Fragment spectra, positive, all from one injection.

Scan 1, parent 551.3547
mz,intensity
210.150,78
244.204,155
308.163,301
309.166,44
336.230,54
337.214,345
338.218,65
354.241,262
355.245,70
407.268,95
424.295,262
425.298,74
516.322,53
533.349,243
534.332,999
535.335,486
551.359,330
Tentative composition C27H47N6O6+. Estimated probability 0.55. It comes off at 2565 s.
Assigned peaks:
- 551.359 C27H47N6O6+ precursor
- 534.332 C27H44N5O6+ (loss of NH3)
- 337.214 C18H29N2O4+

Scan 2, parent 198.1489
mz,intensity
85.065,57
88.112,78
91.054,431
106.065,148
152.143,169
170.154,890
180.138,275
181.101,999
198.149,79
The ion is C11H20NO2+. Estimated probability 1.00. It comes off at 2593 s.
Assigned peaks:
- 198.149 C11H20NO2+ precursor
- 180.138 C11H18NO+ (loss of H2O)
- 170.154 C10H20NO+ (loss of CO)
- 152.143 C10H18N+ (loss of CH2O2)
- 106.065 C7H8N+ (loss of C4H12O2)
- 91.054 C7H7+ (loss of C4H13NO2)
- 88.112 C5H14N+ (loss of C6H6O2)
- 85.065 C5H9O+ (loss of C6H11NO)

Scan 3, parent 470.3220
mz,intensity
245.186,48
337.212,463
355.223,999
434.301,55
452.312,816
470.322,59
Ion C24H44N3O6+, likely [M+H]+ of C24H43N3O6; structure open. Estimated probability 0.87. It comes off at 2530 s.
Assigned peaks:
- 470.322 C24H44N3O6+ precursor
- 452.312 C24H42N3O5+ (loss of H2O)
- 434.301 C24H40N3O4+ (loss of 2 H2O)
- 355.223 C18H31N2O5+ (loss of C6H13NO)
- 337.212 C18H29N2O4+ (loss of C6H15NO2)
- 245.186 C12H25N2O3+

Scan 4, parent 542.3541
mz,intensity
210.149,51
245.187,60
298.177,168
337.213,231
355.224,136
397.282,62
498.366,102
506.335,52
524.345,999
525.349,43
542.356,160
Neutral losses: H2O to 524.345, CO2 to 498.366. It comes off at 2536 s.

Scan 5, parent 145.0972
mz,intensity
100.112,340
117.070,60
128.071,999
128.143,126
Tentatively Adipamide, NC(=O)CCCCC(N)=O (C6H12N2O2, [M+H]+). Estimated probability 0.65. It comes off at 2527 s.
Assigned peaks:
- 128.071 C6H10NO2+ (loss of NH3)
Ranked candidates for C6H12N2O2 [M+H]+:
- Adipamide, NC(=O)CCCCC(N)=O: 0.65
- not listed: 0.35

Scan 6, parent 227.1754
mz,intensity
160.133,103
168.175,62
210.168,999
Tentative composition C12H23N2O2+. This spectrum alone may not be enough to confirm it. Some main peaks are unassigned, so the spectrum may be mixed. It comes off at 2568 s.

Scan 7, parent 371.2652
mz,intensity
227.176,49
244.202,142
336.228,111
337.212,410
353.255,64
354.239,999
[M+H]+ of C18H34N4O4; a weak lead is N'-[6-[(6-amino-6-oxohexanoyl)amino]hexyl]hexanediamide, NC(=O)CCCCC(=O)NCCCCCCNC(=O)CCCCC(N)=O or something close to it. Estimated probability 0.50. It comes off at 2509 s.
Assigned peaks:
- 354.239 C18H32N3O4+ (loss of NH3)
- 353.255 C18H33N4O3+ (loss of H2O)
- 336.228 C18H30N3O3+ (loss of H2O + NH3)
- 244.202 C12H26N3O2+ (loss of C6H9NO2)
- 227.176 C12H23N2O2+ (loss of C6H12N2O2)
Ranked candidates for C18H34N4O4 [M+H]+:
- N'-[6-[(6-amino-6-oxohexanoyl)amino]hexyl]hexanediamide, NC(=O)CCCCC(=O)NCCCCCCNC(=O)CCCCC(N)=O: 0.39
- not listed: 0.61

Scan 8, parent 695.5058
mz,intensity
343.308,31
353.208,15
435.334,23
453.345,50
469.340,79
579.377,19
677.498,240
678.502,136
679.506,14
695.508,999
Tentative composition C36H67N6O7+. Estimated probability 0.65. It comes off at 2594 s.
Assigned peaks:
- 695.508 C36H67N6O7+ precursor
- 678.502 C36H66N6O6+•
- 677.498 C36H65N6O6+ (loss of H2O)
- 579.377 C30H51N4O7+ (loss of C6H16N2)
- 469.340 C24H45N4O5+
- 453.345 C24H45N4O4+
- 343.308 C18H39N4O2+

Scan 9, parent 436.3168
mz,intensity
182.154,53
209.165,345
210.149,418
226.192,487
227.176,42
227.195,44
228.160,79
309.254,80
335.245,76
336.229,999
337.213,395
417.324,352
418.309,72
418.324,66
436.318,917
Tentative composition C24H42N3O4+. Estimated probability 0.75. It comes off at 2523 s.
Assigned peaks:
- 436.318 C24H42N3O4+ precursor
- 418.309 C24H40N3O3+ (loss of H2O)
- 337.213 C18H29N2O4+ (loss of C6H13N)
- 336.229 C18H30N3O3+ (loss of C6H12O)
- 309.254 C18H33N2O2+ (loss of C6H9NO2)
- 228.160 C12H22NO3+
- 227.176 C12H23N2O2+
- 226.192 C12H24N3O+
- 210.149 C12H20NO2+
- 209.165 C12H21N2O+
- 182.154 C11H20NO+

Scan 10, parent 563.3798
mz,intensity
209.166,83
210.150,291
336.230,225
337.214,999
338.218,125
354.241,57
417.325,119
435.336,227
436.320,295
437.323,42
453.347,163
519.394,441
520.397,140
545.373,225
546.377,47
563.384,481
Tentative formulas, best first: C28H56N2O7P+, score 0.09. It comes off at 2522 s.

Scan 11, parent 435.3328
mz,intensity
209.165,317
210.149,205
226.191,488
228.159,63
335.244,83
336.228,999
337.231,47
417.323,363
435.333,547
Neutral losses: H2O to 417.323. Tentative formulas, best first: C24H43N4O3+, score 0.89. The first would be C24H42N4O3 as [M+H]+. Under C24H43N4O3+: peaks explained: 417.323 C24H41N4O2+, 336.228 C18H30N3O3+, 335.244 C18H31N4O2+, 228.159 C12H22NO3+, 226.191 C12H24N3O+, 210.149 C12H20NO2+, 209.165 C12H21N2O+. It comes off at 2633 s.

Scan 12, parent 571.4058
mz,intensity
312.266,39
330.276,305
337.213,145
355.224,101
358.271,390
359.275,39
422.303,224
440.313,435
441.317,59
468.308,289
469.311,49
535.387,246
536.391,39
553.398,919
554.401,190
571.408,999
Neutral losses: H2O to 553.398, 2 H2O to 535.387. Tentative formulas, best first: C29H55N4O7+, score 0.50. It comes off at 2513 s.

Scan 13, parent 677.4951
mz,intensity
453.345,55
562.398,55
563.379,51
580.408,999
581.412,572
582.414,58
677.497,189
Tentative formulas, best first: C35H69N2O10+, score 0.17. It comes off at 2519 s.

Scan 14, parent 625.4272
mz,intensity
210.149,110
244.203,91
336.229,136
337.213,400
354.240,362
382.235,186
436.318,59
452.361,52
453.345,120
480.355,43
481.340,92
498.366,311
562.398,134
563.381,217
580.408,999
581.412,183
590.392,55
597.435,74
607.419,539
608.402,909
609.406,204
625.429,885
Neutral losses: NH3 to 608.402, H2O to 607.419, CH3NO to 580.408. It comes off at 2501 s.

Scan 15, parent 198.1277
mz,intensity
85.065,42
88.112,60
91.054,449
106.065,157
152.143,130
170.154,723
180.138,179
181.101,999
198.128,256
[M+H]+ of C14H15N; a weak lead is Dibenzylamine, c1ccc(CNCc2ccccc2)cc1 or something close to it. Likely class: Benzene and substituted derivatives. Estimated probability 0.70. It comes off at 2553 s.
Assigned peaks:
- 198.128 C14H16N+ precursor
- 181.101 C14H13+ (loss of NH3)
- 106.065 C7H8N+ (loss of C7H8)
- 91.054 C7H7+ (loss of C7H9N)
Ranked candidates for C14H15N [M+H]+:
- Dibenzylamine, c1ccc(CNCc2ccccc2)cc1: 0.38
- not listed: 0.62

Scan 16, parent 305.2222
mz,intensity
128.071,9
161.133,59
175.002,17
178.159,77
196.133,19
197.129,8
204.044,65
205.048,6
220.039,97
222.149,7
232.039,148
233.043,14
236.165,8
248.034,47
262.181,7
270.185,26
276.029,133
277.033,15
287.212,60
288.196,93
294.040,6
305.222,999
Ion C18H29N2O2+, likely [M+H]+ of C18H28N2O2; structure open. It comes off at 2636 s.

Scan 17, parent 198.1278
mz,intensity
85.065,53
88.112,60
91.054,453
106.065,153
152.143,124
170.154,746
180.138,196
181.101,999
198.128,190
[M+H]+ of C14H15N; a weak lead is Dibenzylamine, c1ccc(CNCc2ccccc2)cc1 or something close to it. Estimated probability 0.70. It comes off at 2584 s.
Assigned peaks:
- 198.128 C14H16N+ precursor
- 181.101 C14H13+ (loss of NH3)
- 106.065 C7H8N+ (loss of C7H8)
- 91.054 C7H7+ (loss of C7H9N)
Ranked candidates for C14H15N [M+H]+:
- Dibenzylamine, c1ccc(CNCc2ccccc2)cc1: 0.38
- not listed: 0.62

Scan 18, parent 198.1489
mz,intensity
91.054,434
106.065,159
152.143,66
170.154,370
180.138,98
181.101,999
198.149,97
The ion is C11H20NO2+. It comes off at 2563 s.

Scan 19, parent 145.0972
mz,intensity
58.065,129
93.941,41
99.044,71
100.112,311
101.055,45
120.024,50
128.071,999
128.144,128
Tentatively Adipamide, NC(=O)CCCCC(N)=O (C6H12N2O2, [M+H]+). Estimated probability 0.63. It comes off at 2599 s.
Assigned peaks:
- 128.071 C6H10NO2+ (loss of NH3)
- 99.044 C5H7O2+ (loss of CH6N2)
- 58.065 C3H8N+ (loss of C3H5NO2)
Ranked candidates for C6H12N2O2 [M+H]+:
- Adipamide, NC(=O)CCCCC(N)=O: 0.63
- not listed: 0.37

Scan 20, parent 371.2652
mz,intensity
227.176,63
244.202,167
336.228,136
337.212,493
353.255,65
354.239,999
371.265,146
[M+H]+ of C18H34N4O4; a weak lead is N'-[6-[(6-amino-6-oxohexanoyl)amino]hexyl]hexanediamide, NC(=O)CCCCC(=O)NCCCCCCNC(=O)CCCCC(N)=O or something close to it. Estimated probability 0.50. It comes off at 2587 s.
Assigned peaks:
- 371.265 C18H35N4O4+ precursor
- 354.239 C18H32N3O4+ (loss of NH3)
- 353.255 C18H33N4O3+ (loss of H2O)
- 336.228 C18H30N3O3+ (loss of H2O + NH3)
- 244.202 C12H26N3O2+ (loss of C6H9NO2)
- 227.176 C12H23N2O2+ (loss of C6H12N2O2)
Ranked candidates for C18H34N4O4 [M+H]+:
- N'-[6-[(6-amino-6-oxohexanoyl)amino]hexyl]hexanediamide, NC(=O)CCCCC(=O)NCCCCCCNC(=O)CCCCC(N)=O: 0.39
- not listed: 0.61

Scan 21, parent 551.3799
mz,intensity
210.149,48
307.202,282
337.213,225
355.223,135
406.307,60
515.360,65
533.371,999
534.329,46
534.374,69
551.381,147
Neutral losses: H2O to 533.371. Tentative formulas, best first: C29H51N4O6+, score 0.51; C27H56N2O7P+, score 0.43. The first would be C29H50N4O6 as [M+H]+. Under C29H51N4O6+: peaks explained: 533.371 C29H49N4O5+, 515.360 C29H47N4O4+, 406.307 C23H40N3O3+, 355.223 C18H31N2O5+, 337.213 C18H29N2O4+, 307.202 C17H27N2O3+, 210.149 C12H20NO2+. It comes off at 2608 s.

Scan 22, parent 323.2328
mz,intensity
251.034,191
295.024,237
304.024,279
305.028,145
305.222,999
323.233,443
Tentative composition C18H31N2O3+. Estimated probability 0.54. It comes off at 2626 s.
Assigned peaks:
- 323.233 C18H31N2O3+ precursor
- 305.222 C18H29N2O2+ (loss of H2O)

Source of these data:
Source given for the study: environmental samples
Instrument: LTQ Orbitrap Velos Pro
Study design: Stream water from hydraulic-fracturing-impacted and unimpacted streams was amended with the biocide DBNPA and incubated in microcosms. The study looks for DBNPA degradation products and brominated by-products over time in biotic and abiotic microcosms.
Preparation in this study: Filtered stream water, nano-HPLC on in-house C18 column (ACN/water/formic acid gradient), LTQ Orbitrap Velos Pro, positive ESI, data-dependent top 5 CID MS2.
Material: stream water
Health: hydraulic fracturing impacted
Microcosm type: abiotic
Time: day 0
Treatment: DBNPA biocide
Setting: Alex Branch stream
Title: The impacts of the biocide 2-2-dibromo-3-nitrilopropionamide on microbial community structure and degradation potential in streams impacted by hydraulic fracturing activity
